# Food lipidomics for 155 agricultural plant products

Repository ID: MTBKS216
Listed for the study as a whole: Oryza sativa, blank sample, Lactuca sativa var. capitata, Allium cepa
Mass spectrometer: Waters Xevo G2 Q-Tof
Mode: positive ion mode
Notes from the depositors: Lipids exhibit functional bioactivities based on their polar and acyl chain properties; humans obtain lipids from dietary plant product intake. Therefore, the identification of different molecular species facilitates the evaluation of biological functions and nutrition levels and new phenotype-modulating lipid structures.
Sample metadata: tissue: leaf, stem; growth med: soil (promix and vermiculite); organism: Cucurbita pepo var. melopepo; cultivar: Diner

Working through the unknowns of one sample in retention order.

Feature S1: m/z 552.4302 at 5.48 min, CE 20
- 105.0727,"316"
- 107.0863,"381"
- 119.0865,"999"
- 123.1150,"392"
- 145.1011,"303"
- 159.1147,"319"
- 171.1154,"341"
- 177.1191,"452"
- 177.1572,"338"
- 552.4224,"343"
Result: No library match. No confident formula. Low-mass fragments fit 107.0863 C8H11+.

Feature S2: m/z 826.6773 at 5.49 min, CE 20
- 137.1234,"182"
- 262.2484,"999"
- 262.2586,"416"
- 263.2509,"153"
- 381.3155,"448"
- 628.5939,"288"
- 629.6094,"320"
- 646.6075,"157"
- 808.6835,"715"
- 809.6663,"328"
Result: Tentative composition C48H92NO9+. Much of the strong signal is not assigned to this ion.

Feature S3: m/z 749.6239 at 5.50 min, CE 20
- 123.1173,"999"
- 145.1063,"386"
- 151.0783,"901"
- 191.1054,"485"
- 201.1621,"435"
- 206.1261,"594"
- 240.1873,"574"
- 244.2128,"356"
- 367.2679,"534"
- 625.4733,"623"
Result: Tentative composition C53H81O2+. A better scan would help confirm this.

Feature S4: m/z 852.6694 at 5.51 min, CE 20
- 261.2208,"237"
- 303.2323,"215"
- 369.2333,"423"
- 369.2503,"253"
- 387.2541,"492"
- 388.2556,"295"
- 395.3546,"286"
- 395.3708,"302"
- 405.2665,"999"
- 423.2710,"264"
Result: Tentative composition C53H90NO7+. Estimated probability 0.58.
Fragment ions: 261.2208 C18H29O+; 303.2323 C20H31O2+; 387.2541 C24H35O4+; 395.3708 C29H47+

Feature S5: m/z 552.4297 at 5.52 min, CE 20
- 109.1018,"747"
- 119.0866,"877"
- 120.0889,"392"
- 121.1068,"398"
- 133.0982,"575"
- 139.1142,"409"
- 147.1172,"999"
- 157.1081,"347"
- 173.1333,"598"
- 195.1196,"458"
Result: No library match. No confident formula. Low-mass fragments fit 147.1172 C11H15+, 109.1018 C8H13+.

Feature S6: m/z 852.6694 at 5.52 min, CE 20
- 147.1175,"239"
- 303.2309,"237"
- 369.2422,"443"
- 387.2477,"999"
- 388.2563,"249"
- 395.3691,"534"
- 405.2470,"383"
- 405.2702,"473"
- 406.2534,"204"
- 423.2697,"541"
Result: Tentative composition C53H90NO7+. Estimated probability 0.58.
Fragment ions: 147.1175 C11H15+; 303.2309 C20H31O2+; 369.2422 C24H33O3+; 395.3691 C29H47+; 406.2534 C30H32N+

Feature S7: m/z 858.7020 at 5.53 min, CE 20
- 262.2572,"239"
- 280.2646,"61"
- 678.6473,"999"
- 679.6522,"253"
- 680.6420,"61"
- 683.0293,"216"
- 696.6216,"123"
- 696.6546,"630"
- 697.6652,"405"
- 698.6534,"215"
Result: A weak lead: HexCer 43:1;O4, C49H95NO10, [M+H]+. Estimated probability 0.66.
Fragment ions: 280.2646 C18H34NO+; 696.6546 C43H86NO5+; 697.6652 C44H89O5+

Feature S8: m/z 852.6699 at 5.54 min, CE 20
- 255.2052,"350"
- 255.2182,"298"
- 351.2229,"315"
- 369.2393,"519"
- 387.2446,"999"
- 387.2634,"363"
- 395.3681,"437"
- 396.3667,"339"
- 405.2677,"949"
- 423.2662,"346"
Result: Tentative composition C53H90NO7+. Estimated probability 0.58.
Fragment ions: 369.2393 C24H33O3+; 395.3681 C29H47+; 396.3667 C28H46N+; 423.2662 C31H35O+

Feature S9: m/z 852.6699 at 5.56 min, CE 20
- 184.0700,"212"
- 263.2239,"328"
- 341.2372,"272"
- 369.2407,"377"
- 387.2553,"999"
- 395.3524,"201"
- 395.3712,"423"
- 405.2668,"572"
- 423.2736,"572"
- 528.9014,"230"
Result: Tentative composition C53H90NO7+. Estimated probability 0.58.
Fragment ions: 369.2407 C24H33O3+; 387.2553 C24H35O4+; 395.3524 C25H47O3+; 395.3712 C29H47+; 423.2736 C24H39O6+

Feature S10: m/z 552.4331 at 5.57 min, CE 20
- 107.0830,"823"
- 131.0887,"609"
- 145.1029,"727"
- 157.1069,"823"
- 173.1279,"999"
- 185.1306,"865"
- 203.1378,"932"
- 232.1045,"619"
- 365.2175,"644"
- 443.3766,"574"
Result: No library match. No confident formula.

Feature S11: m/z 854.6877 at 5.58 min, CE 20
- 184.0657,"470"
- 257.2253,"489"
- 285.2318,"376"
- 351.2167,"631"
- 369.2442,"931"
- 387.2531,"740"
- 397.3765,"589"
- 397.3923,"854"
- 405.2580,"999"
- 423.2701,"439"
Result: The ion is C53H92NO7+. A better scan would help confirm this. Estimated probability 0.91.
Fragment ions: 257.2253 C19H29+; 351.2167 C20H31O5+; 369.2442 C24H33O3+; 387.2531 C24H35O4+; 405.2580 C31H33+

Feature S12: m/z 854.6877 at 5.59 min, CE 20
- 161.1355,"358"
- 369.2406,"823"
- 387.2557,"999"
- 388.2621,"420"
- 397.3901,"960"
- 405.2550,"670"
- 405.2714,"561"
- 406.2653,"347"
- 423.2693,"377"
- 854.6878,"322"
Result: Tentative composition C53H92NO7+. Estimated probability 0.58.
Fragment ions: 369.2406 C24H33O3+; 388.2621 C27H34NO+; 405.2550 C31H33+; 854.6878 C53H92NO7+ precursor

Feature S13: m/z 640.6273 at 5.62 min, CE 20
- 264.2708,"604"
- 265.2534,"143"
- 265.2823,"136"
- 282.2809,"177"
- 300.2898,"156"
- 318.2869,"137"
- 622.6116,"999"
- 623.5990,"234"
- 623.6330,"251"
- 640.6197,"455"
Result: A weak lead: Cer 40:0;O3, C40H81NO4, [M+H]+. A better scan would help confirm this. Estimated probability 0.60.
Fragment ions: 264.2708 C18H34N+; 265.2534 C18H33O+; 282.2809 C18H36NO+; 300.2898 C18H38NO2+; 622.6116 C40H80NO3+ (H2O lost); 623.5990 C40H79O4+ (NH3 lost); 640.6197 C40H82NO4+ precursor

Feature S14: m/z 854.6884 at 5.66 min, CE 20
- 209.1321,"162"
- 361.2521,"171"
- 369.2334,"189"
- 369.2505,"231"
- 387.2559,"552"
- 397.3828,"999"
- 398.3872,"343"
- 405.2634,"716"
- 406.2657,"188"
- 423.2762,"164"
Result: Tentative composition C53H92NO7+. Estimated probability 0.65.
Fragment ions: 209.1321 C16H17+; 361.2521 C26H33O+; 397.3828 C29H49+; 405.2634 C24H37O5+; 423.2762 C24H39O6+

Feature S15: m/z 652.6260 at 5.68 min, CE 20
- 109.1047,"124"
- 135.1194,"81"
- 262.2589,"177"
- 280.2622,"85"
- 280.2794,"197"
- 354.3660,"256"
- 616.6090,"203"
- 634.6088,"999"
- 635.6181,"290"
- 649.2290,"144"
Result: Likely formula C41H81NO4 ([M+H]+, ion C41H82NO4+). Estimated probability 0.87.
Fragment ions: 280.2622 C18H34NO+; 616.6090 C41H78NO2+ (2 H2O lost); 634.6088 C41H80NO3+ (H2O lost)

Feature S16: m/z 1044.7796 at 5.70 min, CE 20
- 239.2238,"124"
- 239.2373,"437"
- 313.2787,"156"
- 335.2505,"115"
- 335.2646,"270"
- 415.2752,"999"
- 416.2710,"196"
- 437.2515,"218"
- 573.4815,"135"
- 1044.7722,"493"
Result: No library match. No confident formula.

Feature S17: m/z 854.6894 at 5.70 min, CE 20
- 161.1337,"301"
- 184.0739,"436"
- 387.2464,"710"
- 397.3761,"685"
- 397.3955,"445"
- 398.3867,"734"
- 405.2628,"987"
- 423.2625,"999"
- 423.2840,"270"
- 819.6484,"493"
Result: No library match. No confident formula. Precursor loses H2O + NH3 to 819.6484.

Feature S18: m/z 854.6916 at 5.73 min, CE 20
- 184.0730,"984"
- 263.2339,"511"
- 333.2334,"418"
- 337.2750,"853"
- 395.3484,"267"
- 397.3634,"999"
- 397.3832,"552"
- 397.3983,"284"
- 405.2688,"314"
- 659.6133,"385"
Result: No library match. No confident formula.

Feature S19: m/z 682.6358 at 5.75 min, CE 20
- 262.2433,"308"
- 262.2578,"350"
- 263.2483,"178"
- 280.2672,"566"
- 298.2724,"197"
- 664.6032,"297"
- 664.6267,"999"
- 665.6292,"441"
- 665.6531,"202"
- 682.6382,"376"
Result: Likely formula C42H83NO5 ([M+H]+, ion C42H84NO5+). A better scan would help confirm this. Estimated probability 0.75.
Fragment ions: 298.2724 C18H36NO2+; 664.6267 C42H82NO4+ (H2O lost); 682.6382 C42H84NO5+ precursor

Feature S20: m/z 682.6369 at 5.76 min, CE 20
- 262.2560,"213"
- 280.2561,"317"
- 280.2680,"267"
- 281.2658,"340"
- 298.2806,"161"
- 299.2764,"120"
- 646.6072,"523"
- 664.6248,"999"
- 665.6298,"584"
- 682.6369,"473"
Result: Tentative composition C42H84NO5+. Estimated probability 0.59.
Fragment ions: 262.2560 C18H32N+; 299.2764 C22H35+; 646.6072 C42H80NO3+ (2 H2O lost); 664.6248 C42H82NO4+ (H2O lost); 682.6369 C42H84NO5+ precursor

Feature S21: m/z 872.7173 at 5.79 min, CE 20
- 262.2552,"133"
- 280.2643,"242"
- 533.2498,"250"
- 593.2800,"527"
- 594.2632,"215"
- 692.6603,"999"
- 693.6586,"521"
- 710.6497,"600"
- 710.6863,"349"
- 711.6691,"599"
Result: Likely formula C50H97NO10 ([M+H]+, ion C50H98NO10+). Estimated probability 0.82.
Fragment ions: 262.2552 C18H32N+; 280.2643 C18H34NO+; 692.6603 C44H86NO4+; 693.6586 C48H85O2+; 710.6497 C47H84NO3+; 710.6863 C48H88NO2+; 711.6691 C48H87O3+

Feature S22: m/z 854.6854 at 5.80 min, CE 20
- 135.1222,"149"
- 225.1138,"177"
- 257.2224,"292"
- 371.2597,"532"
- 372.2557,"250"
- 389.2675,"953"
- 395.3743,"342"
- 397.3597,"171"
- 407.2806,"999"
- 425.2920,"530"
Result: Tentative composition C53H92NO7+. Estimated probability 0.58.
Fragment ions: 225.1138 C12H17O4+; 371.2597 C24H35O3+; 372.2557 C23H34NO3+; 389.2675 C24H37O4+; 407.2806 C24H39O5+; 425.2920 C24H41O6+

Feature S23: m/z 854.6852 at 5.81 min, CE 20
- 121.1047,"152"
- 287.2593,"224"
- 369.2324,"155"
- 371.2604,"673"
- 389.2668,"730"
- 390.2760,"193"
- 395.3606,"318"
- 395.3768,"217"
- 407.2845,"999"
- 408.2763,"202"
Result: Tentative composition C53H92NO7+. Estimated probability 0.58.
Fragment ions: 287.2593 C17H35O3+; 371.2604 C24H35O3+; 389.2668 C24H37O4+; 408.2763 C23H38NO5+

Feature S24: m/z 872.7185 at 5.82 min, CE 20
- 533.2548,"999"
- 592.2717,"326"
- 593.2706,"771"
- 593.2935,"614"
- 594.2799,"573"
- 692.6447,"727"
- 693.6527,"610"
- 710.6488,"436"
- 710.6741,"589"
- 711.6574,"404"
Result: Tentative composition C50H98NO10+.

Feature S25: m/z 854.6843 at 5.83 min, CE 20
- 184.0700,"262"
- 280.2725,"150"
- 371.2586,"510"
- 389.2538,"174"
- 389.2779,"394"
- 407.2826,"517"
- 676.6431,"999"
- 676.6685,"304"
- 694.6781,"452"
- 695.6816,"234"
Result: Tentative composition C53H92NO7+. Likely class: Steroids and steroid derivatives. A better scan would help confirm this. Estimated probability 0.85.
Fragment ions: 371.2586 C24H35O3+; 389.2538 C20H37O7+; 676.6431 C47H82NO+; 676.6685 C48H86N+

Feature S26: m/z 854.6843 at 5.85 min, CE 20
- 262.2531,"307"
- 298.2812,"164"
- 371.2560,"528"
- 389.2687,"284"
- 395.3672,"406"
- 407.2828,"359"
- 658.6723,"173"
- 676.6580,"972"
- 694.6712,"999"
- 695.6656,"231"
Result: The ion is C53H92NO7+. A better scan would help confirm this. Estimated probability 0.94.
Fragment ions: 262.2531 C18H32N+; 371.2560 C24H35O3+; 389.2687 C24H37O4+; 395.3672 C29H47+; 676.6580 C44H86NO3+; 695.6656 C48H87O2+

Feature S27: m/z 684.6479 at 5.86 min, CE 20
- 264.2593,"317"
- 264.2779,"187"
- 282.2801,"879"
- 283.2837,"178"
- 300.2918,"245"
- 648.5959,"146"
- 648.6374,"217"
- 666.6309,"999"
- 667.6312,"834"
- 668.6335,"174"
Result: The ion is C42H86NO5+.

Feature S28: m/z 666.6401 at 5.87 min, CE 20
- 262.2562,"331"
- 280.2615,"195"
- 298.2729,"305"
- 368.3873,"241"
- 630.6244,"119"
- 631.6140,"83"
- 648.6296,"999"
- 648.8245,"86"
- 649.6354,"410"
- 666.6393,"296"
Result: A weak lead: Cer 42:1;O3, C42H83NO4, [M+H]+. Estimated probability 0.51.
Fragment ions: 280.2615 C18H34NO+; 298.2729 C18H36NO2+; 368.3873 C24H50NO+; 630.6244 C42H80NO2+ (2 H2O lost); 648.6296 C42H82NO3+ (H2O lost); 666.6393 C42H84NO4+ precursor

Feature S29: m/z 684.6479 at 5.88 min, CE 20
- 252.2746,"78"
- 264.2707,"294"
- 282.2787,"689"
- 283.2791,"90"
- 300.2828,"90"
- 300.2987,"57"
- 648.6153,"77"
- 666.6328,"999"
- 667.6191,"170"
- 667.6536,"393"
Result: Likely formula C42H85NO5 ([M+H]+, ion C42H86NO5+). Estimated probability 0.96.
Fragment ions: 264.2707 C18H34N+; 282.2787 C18H36NO+; 666.6328 C42H84NO4+ (H2O lost); 667.6191 C42H83O5+ (NH3 lost)

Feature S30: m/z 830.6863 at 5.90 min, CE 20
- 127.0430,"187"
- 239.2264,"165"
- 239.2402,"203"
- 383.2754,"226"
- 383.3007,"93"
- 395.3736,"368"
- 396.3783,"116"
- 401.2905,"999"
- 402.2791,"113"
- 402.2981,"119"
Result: The ion is C51H92NO7+. A better scan would help confirm this. Estimated probability 0.94.
Fragment ions: 401.2905 C22H41O6+; 402.2791 C28H36NO+; 402.2981 C25H40NO3+
